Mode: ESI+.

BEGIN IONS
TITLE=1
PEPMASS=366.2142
70.0654 3
83.0604 2
84.0821 3
86.0966 10 C5H12N+
110.0713 100 C5H8N3+
111.0735 6
116.0713 5 C5H10NO2+
120.0802 5 C8H10N+
122.0720 3
136.0754 5 C8H10NO+
138.0661 7 C6H8N3O+
156.0762 13 C6H10N3O2+
164.1077 2
166.0612 56 C7H8N3O2+
167.0639 5
178.1342 24 C10H16N3+ loss of C7H12N2O4
190.1331 7 C11H16N3+ loss of C6H12N2O4
212.1303 3
223.1555 19 C11H19N4O+ loss of C6H9NO3
224.1578 4
229.1555 3
230.1386 7 C11H20NO4+ loss of C6H8N4
234.1233 29 C12H16N3O2+ loss of C5H12N2O2
235.1196 30 C11H15N4O2+ loss of C6H13NO2
251.1503 27 C12H19N4O2+ loss of C5H9NO2
252.1544 3
253.1302 11 C11H17N4O3+ loss of C6H11NO
281.1526 4
END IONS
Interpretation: [M+H]+ of C17H27N5O4; a weak lead is CCC(C)C(N)C(=O)NC(Cc1cnc[nH]1)C(=O)N1CCCC1C(=O)O or something close to it. Observed at 0.5 min.
Chance of each structure for C17H27N5O4 [M+H]+: 30% CC(C)CC(N)C(=O)NC(Cc1cnc[nH]1)C(=O)N1CCCC1C(=O)O; 20% CCC(C)C(N)C(=O)NC(Cc1cnc[nH]1)C(=O)N1CCCC1C(=O)O; 50% other

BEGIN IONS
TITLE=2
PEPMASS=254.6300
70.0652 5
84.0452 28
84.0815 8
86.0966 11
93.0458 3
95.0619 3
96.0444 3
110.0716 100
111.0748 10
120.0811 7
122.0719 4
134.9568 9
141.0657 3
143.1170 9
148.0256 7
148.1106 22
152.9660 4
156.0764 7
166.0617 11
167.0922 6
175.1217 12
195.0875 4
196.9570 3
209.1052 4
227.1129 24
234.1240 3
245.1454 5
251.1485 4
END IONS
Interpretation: No confident formula. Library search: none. Observed at 0.8 min.

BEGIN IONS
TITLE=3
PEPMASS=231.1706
69.0701 2
70.0655 20 C4H8N+ loss of C7H15NO3
72.0817 9 C4H10N+ loss of C7H13NO3
84.0449 15 C4H6NO+ loss of C7H17NO2
84.0806 2
86.0968 100 C5H12N+ loss of C6H11NO3
87.0991 5
116.0701 23 C5H10NO2+ loss of C6H13NO
117.0737 4
118.0864 4
155.0811 2
183.1090 3
END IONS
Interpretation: [M+H]+ of C11H22N2O3; a weak lead is H-Ile-Val-OH, CCC(C)C(N)C(=O)NC(C(=O)O)C(C)C or something close to it. Observed at 0.9 min.
Chance of each structure for C11H22N2O3 [M+H]+: 11% H-Ile-Val-OH, CCC(C)C(N)C(=O)NC(C(=O)O)C(C)C; 9% Leucylvaline, CC(C)CC(N)C(=O)NC(C(=O)O)C(C)C; 80% other

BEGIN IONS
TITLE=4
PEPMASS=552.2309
70.0658 7 C4H8N+
86.0980 3
110.0708 2
120.0812 3
129.1012 4
132.1029 2
136.0759 94 C8H10NO+
137.0799 9
141.0665 3
143.0818 3
148.0613 2
155.0815 6 C7H11N2O2+
159.0776 15 C6H11N2O3+
171.0766 3
173.0931 2
187.0708 5 C7H11N2O4+
187.1083 3
189.0865 6 C7H13N2O4+
203.1026 100 C8H15N2O4+
204.1067 13
240.1334 2
244.1282 6
261.1229 2
285.1205 2
350.1371 4
366.1689 6
END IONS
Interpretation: [M+H]+ of C24H33N5O10; a weak lead is CC(NC(=O)C(N)CC(=O)O)C(=O)NC(Cc1ccc(O)cc1)C(=O)N1CCCC1C(=O)NC(CO)C(=O)O or something close to it. Likely class: Polypeptides. Observed at 1.0 min.
Chance of each structure for C24H33N5O10 [M+H]+: 53% CC(NC(=O)C(N)CC(=O)O)C(=O)NC(Cc1ccc(O)cc1)C(=O)N1CCCC1C(=O)NC(CO)C(=O)O; 47% other

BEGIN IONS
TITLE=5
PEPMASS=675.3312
112.0875 2 C5H10N3+
157.1086 2 C6H13N4O+
199.1086 1 C9H15N2O3+
215.1430 1 C15H19O+
226.1199 1 C12H18O4+•
227.1040 2 C11H11N6+
241.1301 8 C10H17N4O3+
242.1288 1 C14H16N3O+
243.1346 2
244.1317 1 C11H14N7+
252.0981 1 C11H14N3O4+
259.0939 2 C11H11N6O2+
269.1248 5 C11H17N4O4+
286.1521 2 C11H20N5O4+
340.1883 1 C17H22N7O+
354.2154 1
382.2106 2 C19H30N2O6+•
483.2602 1
500.2781 1
511.2547 2
528.2803 4
529.2627 3 C22H37N6O9+ loss of C5H10N2O3
546.2891 8 C22H40N7O9+ loss of C5H7NO3
547.2911 2
658.3049 11 C27H44N7O12+ loss of NH3
659.3092 4
660.3103 1
675.3315 100 C27H47N8O12+ (precursor)
END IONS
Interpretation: Ion C27H47N8O12+, likely [M+H]+ of C27H46N8O12; structure open. Observed at 0.6 min.
Chance of each structure for C27H46N8O12 [M+H]+: 16% CC(C)CC(NC(=O)C(CCC(=O)O)NC(=O)C(N)CCCN=C(N)N)C(=O)NC(CCC(=O)O)C(=O)NC(CCC(=O)O)C(=O)O; 5% CCC(C)C(NC(=O)C(CCC(=O)O)NC(=O)C(N)CCCNC(=N)N)C(=O)NC(CCC(=O)O)C(=O)NC(CCC(=O)O)C(=O)O (in silico); 79% other

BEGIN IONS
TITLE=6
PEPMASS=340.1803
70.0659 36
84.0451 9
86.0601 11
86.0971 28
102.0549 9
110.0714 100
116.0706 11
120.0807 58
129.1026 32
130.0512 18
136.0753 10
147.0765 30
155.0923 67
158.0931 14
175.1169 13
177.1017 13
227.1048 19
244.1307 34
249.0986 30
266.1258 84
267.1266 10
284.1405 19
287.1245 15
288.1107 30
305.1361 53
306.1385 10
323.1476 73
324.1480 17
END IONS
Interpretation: Low-mass fragments fit 158.0931 C6H12N3O2+, 120.0807 C8H10N+, 116.0706 C5H10NO2+, 110.0714 C5H8N3+, 102.0549 C4H8NO2+, 86.0601 C4H8NO+. Possible markers: 120.0807 (phenylalanine immonium), 110.0714 (histidine immonium). No confident formula. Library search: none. Observed at 1.1 min.

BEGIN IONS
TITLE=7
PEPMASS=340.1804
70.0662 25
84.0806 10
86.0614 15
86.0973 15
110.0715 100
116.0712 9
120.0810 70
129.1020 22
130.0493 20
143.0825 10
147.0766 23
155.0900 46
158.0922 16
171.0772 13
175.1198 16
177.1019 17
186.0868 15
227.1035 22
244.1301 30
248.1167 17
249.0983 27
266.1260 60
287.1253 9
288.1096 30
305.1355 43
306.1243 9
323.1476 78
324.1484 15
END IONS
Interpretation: Low-mass fragments fit 158.0922 C6H12N3O2+, 120.0810 C8H10N+, 116.0712 C5H10NO2+, 110.0715 C5H8N3+, 84.0806 C5H10N+. Possible markers: 120.0810 (phenylalanine immonium), 110.0715 (histidine immonium). No confident formula. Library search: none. Observed at 1.1 min.

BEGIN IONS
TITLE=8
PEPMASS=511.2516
70.0659 13 C4H8N+
127.0867 100 C6H11N2O+
128.0896 7
129.1020 3
143.0817 4 C6H11N2O2+
155.0821 78 C7H11N2O2+
156.0851 10
171.0774 8 C7H11N2O3+
173.0920 5 C7H13N2O3+
187.1082 50 C8H15N2O3+
188.1111 6
211.1083 3
228.0988 4 C9H14N3O4+
230.1391 7 C11H20NO4+
244.1299 12 C10H18N3O4+
250.1191 8 C12H16N3O3+
268.1302 16 C12H18N3O4+
297.1603 3
325.1519 16 C14H21N4O5+ loss of C8H14N2O3
326.1566 3
357.1776 37 C15H25N4O6+ loss of C7H10N2O2
358.1817 7
422.2028 3
425.2058 4
454.2299 22 C20H32N5O7+ loss of C2H3NO
455.2300 7
493.2419 3
511.2517 26 C22H35N6O8+ (precursor)
END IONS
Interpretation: [M+H]+ of C22H34N6O8; a weak lead is CC(NC(=O)C1CCCN1C(=O)CNC(=O)C1CC(O)CN1C(=O)C1CCCN1C(=O)CN)C(=O)O or something close to it. Observed at 0.5 min.
Chance of each structure for C22H34N6O8 [M+H]+: 62% CC(NC(=O)C1CCCN1C(=O)CNC(=O)C1CC(O)CN1C(=O)C1CCCN1C(=O)CN)C(=O)O; 38% other

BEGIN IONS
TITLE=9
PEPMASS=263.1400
70.0658 100 C4H8N+ loss of C10H11NO3
71.0695 6
84.0449 15 C4H6NO+ loss of C10H13NO2
84.0804 9 C5H10N+ loss of C9H9NO3
86.0975 25 C5H12N+ loss of C9H7NO3
91.0544 22 C7H7+ loss of C7H12N2O3
104.0547 4
110.0708 30
112.0898 6
120.0810 23 C8H10N+ loss of C6H9NO3
129.1012 9
147.1162 4 C11H15+ loss of C3H4N2O3
150.9526 4
157.1315 4
158.0604 4 C10H8NO+ loss of C4H11NO2
166.0831 5
174.0981 5
175.0871 12 C10H11N2O+ loss of C4H8O2
185.9938 5
197.1297 7
203.0823 5 C11H11N2O2+ loss of C3H8O
244.1671 6
245.0929 5
263.1376 8 C14H19N2O3+ (precursor)
END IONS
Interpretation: Ion formula probably C14H19N2O3+. This scan alone may not settle the call. Observed at 1.3 min.

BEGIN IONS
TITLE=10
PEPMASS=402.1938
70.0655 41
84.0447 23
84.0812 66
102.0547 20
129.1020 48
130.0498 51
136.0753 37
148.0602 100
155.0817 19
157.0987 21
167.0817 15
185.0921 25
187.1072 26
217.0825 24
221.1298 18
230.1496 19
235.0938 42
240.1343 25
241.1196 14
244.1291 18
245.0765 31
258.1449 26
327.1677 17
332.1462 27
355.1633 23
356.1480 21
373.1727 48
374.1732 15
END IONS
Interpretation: Low-mass fragments fit 167.0817 C8H11N2O2+, 155.0817 C7H11N2O2+, 136.0753 C8H10NO+, 130.0498 C5H8NO3+, 102.0547 C4H8NO2+, 84.0812 C5H10N+, 84.0447 C4H6NO+, 70.0655 C4H8N+. Possible markers: 136.0753 (tyrosine immonium), 84.0812 (lysine or pipecolate immonium), 84.0447 (glutamate or glutamine fragment). No confident formula. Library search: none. Observed at 0.8 min.

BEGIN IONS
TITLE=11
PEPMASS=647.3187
129.1028 2
157.1048 3
227.1129 5 C8H19O7+
229.1537 10
244.1383 21
255.1091 9 C10H15N4O4+
272.1359 12 C10H18N5O4+
310.1501 3
312.1932 3
327.1810 2
328.1494 2
329.1917 4
355.1755 3
419.1714 5
470.2368 9 C19H32N7O7+ loss of C7H15NO2S
471.2416 3
556.2961 7
557.3044 3
566.2903 13
567.2945 6
583.3203 100 C25H43N8O8+ loss of CH4OS
584.3226 39
585.3295 6
629.3102 2
630.2925 4 C26H44N7O9S+ loss of NH3
631.2932 2
632.2947 3
647.3195 99 C26H47N8O9S+ (precursor)
END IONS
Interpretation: Ion formula probably C26H47N8O9S+. Observed at 1.0 min.

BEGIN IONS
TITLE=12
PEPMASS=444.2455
70.0660 17 C4H8N+
84.0454 5 C4H6NO+
84.0808 7 C5H10N+
86.0603 13 C4H8NO+
86.0969 14 C5H12N+
102.0552 6 C4H8NO2+
110.0735 6
127.0866 5 C6H11N2O+
129.1028 14
130.0501 12 C5H8NO3+
143.0814 12 C6H11N2O2+
143.1164 6
147.0764 53 C5H11N2O3+
155.0827 4
158.0943 5
169.1331 5 C9H17N2O+
171.0761 20 C7H11N2O3+
173.1280 29 C8H17N2O2+
175.1204 9
185.0966 5 C13H13O+
227.1031 18 C10H15N2O4+
229.1295 4 C9H17N4O3+
230.1138 10 C9H16N3O4+
244.1294 100 C10H18N3O4+
245.1328 13
303.1775 8
310.1465 6
416.2283 18 C18H32N4O7+•
END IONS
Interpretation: Ion formula probably C19H34N5O7+. Observed at 1.3 min.

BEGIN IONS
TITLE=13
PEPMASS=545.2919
70.0663 9
86.0604 7 C4H8NO+
119.0811 28 C4H11N2O2+
143.0819 8 C6H11N2O2+
143.1178 5 C7H15N2O+
153.1030 5 C8H13N2O+
155.0813 5 C7H11N2O2+
171.0765 16 C7H11N2O3+
171.1114 4
181.0968 6 C9H13N2O2+
195.0771 14 C9H11N2O3+
199.1076 10 C9H15N2O3+
202.1188 10 C8H16N3O3+
212.1045 5
213.0865 10 C9H13N2O4+
215.1390 100 C10H19N2O3+
216.1409 13
230.1138 83 C9H16N3O4+
231.1169 10
242.1140 13 C10H16N3O4+
247.1113 8 C18H15O+
252.0976 5 C11H14N3O4+
298.1761 6 C14H24N3O4+
316.1863 20 C14H26N3O5+
331.1628 18 C15H25NO7+•
375.1512 24 C14H23N4O8+ loss of C9H18N2O
376.1574 6
527.2852 6
END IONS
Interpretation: Ion C23H41N6O9+, likely [M+H]+ of C23H40N6O9; structure open. Observed at 1.2 min.
Chance of each structure for C23H40N6O9 [M+H]+: 12% CC(C)C(NC(=O)C1CCCN1C(=O)C(NC(=O)C(CCC(N)=O)NC(=O)C(N)C(C)O)C(C)O)C(=O)O (in silico); 88% other

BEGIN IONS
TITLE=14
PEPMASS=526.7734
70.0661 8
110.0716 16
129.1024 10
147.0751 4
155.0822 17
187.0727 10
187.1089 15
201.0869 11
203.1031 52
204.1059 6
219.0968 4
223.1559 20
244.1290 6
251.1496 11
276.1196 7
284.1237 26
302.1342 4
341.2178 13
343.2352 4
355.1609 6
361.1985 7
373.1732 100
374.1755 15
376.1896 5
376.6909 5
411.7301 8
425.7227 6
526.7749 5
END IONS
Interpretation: Low-mass fragments fit 110.0716 C5H8N3+. Possible markers: 110.0716 (histidine immonium). No confident formula. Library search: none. Observed at 1.2 min.

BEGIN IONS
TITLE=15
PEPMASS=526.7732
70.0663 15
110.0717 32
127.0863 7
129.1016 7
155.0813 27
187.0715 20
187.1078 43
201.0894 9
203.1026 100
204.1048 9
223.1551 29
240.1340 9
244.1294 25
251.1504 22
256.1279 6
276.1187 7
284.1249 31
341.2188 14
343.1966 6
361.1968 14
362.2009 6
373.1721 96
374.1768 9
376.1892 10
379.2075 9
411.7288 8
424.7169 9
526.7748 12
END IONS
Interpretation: Low-mass fragments fit 155.0813 C7H11N2O2+, 127.0863 C6H11N2O+, 110.0717 C5H8N3+. Possible markers: 110.0717 (histidine immonium). No confident formula. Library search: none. Observed at 1.1 min.

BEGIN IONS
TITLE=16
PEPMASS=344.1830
70.0664 45
72.0817 39 C4H10N+
84.0453 10 C4H6NO+
84.0810 22 C5H10N+
86.0967 100 C5H12N+
102.0553 18 C4H8NO2+
110.0711 46 C5H8N3+
112.0871 15 C5H10N3+
116.0706 94 C5H10NO2+
120.0809 16 C8H10N+
127.0861 26 C6H11N2O+
129.1022 50
139.0871 21 C7H11N2O+
143.1192 10
155.0820 29 C7H11N2O2+ loss of C8H15NO4
156.0789 10
158.0905 13
167.0831 11
173.0911 16
181.0967 13 C9H13N2O2+ loss of C6H13NO4
185.1657 28 C10H21N2O+ loss of C5H5NO5
187.1077 37 C8H15N2O3+ loss of C7H11NO3
197.1017 16 C7H17O6+ loss of C8H9N3
201.1231 51 C9H17N2O3+ loss of C6H9NO3
209.0918 22 C10H13N2O3+ loss of C5H13NO3
227.1038 38 C10H15N2O4+ loss of C5H11NO2
229.1192 12 C10H17N2O4+ loss of C5H9NO2
244.1331 18
END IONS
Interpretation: Ion C15H26N3O6+, likely [M+H]+ of C15H25N3O6; structure open. This scan alone may not settle the call. Observed at 0.6 min.
Chance of each structure for C15H25N3O6 [M+H]+: 18% Pro-Glu-Val, CC(C)C(NC(=O)C(CCC(=O)O)NC(=O)C1CCCN1)C(=O)O; 82% other

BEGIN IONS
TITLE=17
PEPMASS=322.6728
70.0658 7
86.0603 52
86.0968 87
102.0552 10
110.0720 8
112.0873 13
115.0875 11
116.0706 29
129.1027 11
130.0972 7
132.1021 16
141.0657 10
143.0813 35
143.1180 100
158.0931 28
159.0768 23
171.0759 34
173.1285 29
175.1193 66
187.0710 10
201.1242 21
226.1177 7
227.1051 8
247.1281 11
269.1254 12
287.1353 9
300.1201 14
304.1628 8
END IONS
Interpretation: Low-mass fragments fit 116.0706 C5H10NO2+, 112.0873 C5H10N3+, 102.0552 C4H8NO2+, 86.0968 C5H12N+, 86.0603 C4H8NO+. Possible markers: 86.0968 (leucine or isoleucine immonium). No confident formula. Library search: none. Observed at 0.7 min.

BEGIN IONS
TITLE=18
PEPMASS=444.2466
70.0660 32 C4H8N+
72.0815 14 C4H10N+
84.0799 10 C5H10N+
86.0616 13
86.0962 20 C5H12N+
110.0719 11 C5H8N3+
116.0707 14 C5H10NO2+
129.1021 33
130.0502 18 C5H8NO3+
143.0821 16 C6H11N2O2+
147.0770 61 C5H11N2O3+
157.0973 19 C7H13N2O2+
169.1340 72 C9H17N2O+
170.1375 14
171.0754 25 C5H9N5O2+•
173.1279 22 C8H17N2O2+
188.0704 32 C11H10NO2+
197.1283 16 C10H17N2O2+
213.0923 10
214.1190 10 C9H16N3O3+
227.1041 39
228.1064 13
230.1141 62 C9H16N3O4+
244.1299 100 C10H18N3O4+
245.1312 16
270.1469 11 C14H22O5+•
271.1411 13 C11H19N4O4+ loss of C8H15NO3
345.1736 17
END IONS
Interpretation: Ion C19H34N5O7+, likely [M+H]+ of C19H33N5O7; structure open. Observed at 1.1 min.

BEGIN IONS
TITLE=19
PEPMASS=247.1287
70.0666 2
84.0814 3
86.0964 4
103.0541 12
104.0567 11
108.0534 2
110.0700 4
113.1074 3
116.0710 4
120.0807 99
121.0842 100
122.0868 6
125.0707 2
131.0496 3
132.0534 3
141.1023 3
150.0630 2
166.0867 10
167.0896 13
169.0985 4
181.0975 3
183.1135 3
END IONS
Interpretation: Ion formula probably C10H19N2O5+. Observed at 0.6 min.

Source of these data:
Source: Akkermansia muciniphila
MS platform: impact HD
Setting: anaerobic
Medium: diluted BHI
Material: bacterial culture
Treatment: reference chemical compound mix
Extract: methanol-water (1:1)
Time: 48 h
Strain: ATCC BAA-835
Study: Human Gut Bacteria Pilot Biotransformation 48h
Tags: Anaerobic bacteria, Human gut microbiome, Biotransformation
